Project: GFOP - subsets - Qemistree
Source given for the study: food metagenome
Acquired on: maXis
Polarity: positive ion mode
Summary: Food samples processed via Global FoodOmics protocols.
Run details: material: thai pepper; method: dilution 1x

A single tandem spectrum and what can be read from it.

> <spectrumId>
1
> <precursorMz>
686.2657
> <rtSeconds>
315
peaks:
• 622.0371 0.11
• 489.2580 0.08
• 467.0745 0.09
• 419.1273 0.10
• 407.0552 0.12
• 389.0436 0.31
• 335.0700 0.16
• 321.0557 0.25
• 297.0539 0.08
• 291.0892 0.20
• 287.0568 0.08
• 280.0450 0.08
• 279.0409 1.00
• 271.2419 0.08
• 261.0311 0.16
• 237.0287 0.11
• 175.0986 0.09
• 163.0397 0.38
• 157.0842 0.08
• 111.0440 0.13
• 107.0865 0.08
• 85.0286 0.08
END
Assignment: Fragments with one fitting formula: 107.0865 C8H11+, 85.0286 C4H5O2+. Formula: undetermined. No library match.
